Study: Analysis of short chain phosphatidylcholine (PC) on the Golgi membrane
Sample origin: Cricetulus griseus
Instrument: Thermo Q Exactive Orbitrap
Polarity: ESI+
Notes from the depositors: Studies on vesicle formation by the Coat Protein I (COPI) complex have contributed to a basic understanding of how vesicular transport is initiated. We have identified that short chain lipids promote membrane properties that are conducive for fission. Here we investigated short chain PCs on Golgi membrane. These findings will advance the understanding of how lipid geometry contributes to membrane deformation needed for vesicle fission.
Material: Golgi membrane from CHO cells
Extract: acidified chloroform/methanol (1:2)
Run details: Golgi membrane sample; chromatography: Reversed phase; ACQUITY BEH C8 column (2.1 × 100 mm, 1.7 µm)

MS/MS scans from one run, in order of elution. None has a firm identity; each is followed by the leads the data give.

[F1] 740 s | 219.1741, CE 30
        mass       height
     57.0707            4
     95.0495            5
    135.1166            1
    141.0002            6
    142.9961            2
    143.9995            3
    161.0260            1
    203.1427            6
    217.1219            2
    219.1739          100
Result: Tentative composition C15H23O+.
Peak formulas, by exact mass: m/z 57.0707 C4H9+ | m/z 95.0495 C6H7O+ | m/z 135.1166 C10H15+ (C5H8O lost) | m/z 203.1427 C14H19O+ (CH4 lost) | m/z 219.1739 precursor

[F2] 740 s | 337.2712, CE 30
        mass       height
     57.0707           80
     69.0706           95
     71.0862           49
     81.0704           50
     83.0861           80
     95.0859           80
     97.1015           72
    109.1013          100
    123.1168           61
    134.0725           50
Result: Tentative composition C21H37O3+.
Peak formulas, by exact mass: m/z 57.0707 C4H9+ | m/z 69.0706 C5H9+ | m/z 71.0862 C5H11+ | m/z 81.0704 C6H9+ | m/z 83.0861 C6H11+ | m/z 95.0859 C7H11+ | m/z 97.1015 C7H13+ | m/z 109.1013 C8H13+ | m/z 134.0725 C9H10O+•

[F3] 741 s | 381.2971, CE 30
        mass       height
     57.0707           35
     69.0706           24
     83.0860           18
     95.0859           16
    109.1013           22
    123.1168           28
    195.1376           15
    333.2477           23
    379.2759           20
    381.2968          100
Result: Tentative composition C21H42NaO4+. This spectrum alone may not be enough to confirm it.
Peak formulas, by exact mass: m/z 57.0707 C4H9+ | m/z 69.0706 C5H9+ | m/z 83.0860 C6H11+ | m/z 95.0859 C7H11+ | m/z 109.1013 C8H13+ | m/z 195.1376 C12H19O2+ | m/z 381.2968 precursor

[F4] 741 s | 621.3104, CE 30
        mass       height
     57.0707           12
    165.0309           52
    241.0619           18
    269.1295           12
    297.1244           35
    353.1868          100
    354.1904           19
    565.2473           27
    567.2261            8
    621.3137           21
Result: Tentative composition C33H51O7P2+.

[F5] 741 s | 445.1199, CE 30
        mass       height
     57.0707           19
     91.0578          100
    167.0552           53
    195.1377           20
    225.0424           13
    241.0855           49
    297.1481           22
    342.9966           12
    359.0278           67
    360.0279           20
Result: Reads as metal adduct ion.

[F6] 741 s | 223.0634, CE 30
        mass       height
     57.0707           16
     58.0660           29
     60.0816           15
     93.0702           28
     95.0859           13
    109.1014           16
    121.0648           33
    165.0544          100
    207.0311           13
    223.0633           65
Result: Small ions: 121.0648 C8H9O+, 95.0859 C7H11+, 93.0702 C7H9+.

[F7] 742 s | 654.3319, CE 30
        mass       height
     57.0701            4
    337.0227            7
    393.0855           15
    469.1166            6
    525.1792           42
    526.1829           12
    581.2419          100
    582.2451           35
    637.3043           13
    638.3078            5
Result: Tentative composition C33H54NO8P2+. This spectrum alone may not be enough to confirm it.
Peak formulas, by exact mass: m/z 57.0701 C4H9+ | m/z 525.1792 C25H35O8P2+ | m/z 581.2419 C29H43O8P2+ (C4H11N lost) | m/z 637.3043 C33H51O8P2+ (NH3 lost)
Structure candidates for C33H50O8P2 [M+NH4]+, most likely first: CC(C)(C)c1ccc(OP2(=O)OCC3(CO2)COP(=O)(Oc2ccc(C(C)(C)C)cc2C(C)(C)C)OC3)c(C(C)(C)C)c1, p=0.25 | none of these, p=0.75

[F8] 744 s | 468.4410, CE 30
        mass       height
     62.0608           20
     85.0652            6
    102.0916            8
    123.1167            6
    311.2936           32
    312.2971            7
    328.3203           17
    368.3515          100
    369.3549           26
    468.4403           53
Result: Composition C29H58NO3+; not identified further.

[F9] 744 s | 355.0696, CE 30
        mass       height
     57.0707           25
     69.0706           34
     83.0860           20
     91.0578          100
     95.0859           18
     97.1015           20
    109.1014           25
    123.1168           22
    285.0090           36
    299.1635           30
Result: Small ions: 109.1014 C8H13+, 97.1015 C7H13+, 95.0859 C7H11+, 83.0860 C6H11+, 69.0706 C5H9+. The spectrum may be mixed.

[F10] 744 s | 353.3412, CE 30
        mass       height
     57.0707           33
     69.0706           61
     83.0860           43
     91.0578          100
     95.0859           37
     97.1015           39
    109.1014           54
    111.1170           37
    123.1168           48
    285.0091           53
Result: Ion C23H45O2+, likely [M+H]+ of C23H44O2; structure open. This scan alone may not settle the call.
Peak formulas, by exact mass: m/z 57.0707 C4H9+ | m/z 69.0706 C5H9+ | m/z 83.0860 C6H11+ | m/z 95.0859 C7H11+ | m/z 97.1015 C7H13+ | m/z 109.1014 C8H13+ | m/z 111.1170 C8H15+

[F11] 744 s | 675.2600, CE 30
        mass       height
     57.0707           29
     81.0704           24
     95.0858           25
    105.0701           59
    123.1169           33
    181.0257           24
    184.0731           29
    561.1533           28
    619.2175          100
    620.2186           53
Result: Small ions: 105.0701 C8H9+, 95.0858 C7H11+, 81.0704 C6H9+.

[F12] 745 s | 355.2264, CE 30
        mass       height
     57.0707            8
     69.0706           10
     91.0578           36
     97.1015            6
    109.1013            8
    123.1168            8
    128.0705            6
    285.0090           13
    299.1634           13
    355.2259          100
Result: Tentative composition C23H31O3+. The spectrum may be mixed.

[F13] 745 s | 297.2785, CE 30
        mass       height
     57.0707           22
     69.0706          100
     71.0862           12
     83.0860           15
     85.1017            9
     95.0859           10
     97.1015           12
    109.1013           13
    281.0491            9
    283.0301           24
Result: Ion C19H37O2+, likely [M+H]+ of C19H36O2; structure open. The spectrum may be mixed.
Peak formulas, by exact mass: m/z 57.0707 C4H9+ | m/z 69.0706 C5H9+ | m/z 71.0862 C5H11+ | m/z 83.0860 C6H11+ | m/z 85.1017 C6H13+ | m/z 95.0859 C7H11+ | m/z 97.1015 C7H13+ | m/z 109.1013 C8H13+

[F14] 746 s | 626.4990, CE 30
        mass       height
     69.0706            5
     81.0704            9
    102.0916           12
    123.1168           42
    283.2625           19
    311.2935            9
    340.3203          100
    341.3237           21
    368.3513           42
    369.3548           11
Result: Small ions: 102.0916 C5H12NO+, 81.0704 C6H9+.

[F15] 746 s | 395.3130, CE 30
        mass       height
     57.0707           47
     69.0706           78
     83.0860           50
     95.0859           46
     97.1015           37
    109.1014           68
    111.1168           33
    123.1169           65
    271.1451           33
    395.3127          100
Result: Small ions: 111.1168 C8H15+, 109.1014 C8H13+, 97.1015 C7H13+, 95.0859 C7H11+, 83.0860 C6H11+, 69.0706 C5H9+.
